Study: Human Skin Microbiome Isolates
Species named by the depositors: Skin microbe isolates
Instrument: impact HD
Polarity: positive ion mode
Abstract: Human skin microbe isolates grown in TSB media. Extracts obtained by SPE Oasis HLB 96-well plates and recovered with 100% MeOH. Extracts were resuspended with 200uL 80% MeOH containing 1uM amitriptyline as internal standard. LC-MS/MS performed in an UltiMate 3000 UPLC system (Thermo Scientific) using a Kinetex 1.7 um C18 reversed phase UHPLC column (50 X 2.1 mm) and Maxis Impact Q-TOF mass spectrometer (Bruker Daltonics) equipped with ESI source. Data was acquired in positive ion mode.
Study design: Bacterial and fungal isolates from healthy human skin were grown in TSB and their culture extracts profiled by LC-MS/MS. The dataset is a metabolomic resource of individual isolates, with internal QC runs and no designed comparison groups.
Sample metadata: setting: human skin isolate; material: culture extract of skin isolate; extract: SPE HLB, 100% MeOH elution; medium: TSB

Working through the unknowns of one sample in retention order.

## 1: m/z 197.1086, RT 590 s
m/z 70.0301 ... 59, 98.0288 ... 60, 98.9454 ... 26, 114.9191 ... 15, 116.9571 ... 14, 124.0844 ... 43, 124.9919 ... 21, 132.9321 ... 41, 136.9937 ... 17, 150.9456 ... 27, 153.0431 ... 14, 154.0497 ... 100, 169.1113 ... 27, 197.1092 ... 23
Reads as inorganic or metal-containing ion. This scan alone may not settle the call. Confidence 0.60.

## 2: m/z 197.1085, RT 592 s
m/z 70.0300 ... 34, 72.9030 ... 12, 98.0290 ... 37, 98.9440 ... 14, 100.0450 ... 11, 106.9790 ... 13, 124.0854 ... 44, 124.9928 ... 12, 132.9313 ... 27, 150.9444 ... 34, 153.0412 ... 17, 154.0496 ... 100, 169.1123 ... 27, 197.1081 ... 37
Mass differences fit CO to 169.1123.

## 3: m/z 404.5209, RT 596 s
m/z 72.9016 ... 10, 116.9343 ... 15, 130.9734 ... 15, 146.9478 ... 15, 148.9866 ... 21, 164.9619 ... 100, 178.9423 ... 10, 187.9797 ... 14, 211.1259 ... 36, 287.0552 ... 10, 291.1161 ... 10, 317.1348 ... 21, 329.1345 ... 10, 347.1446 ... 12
Reads as inorganic or metal-containing ion. Confidence 0.80.
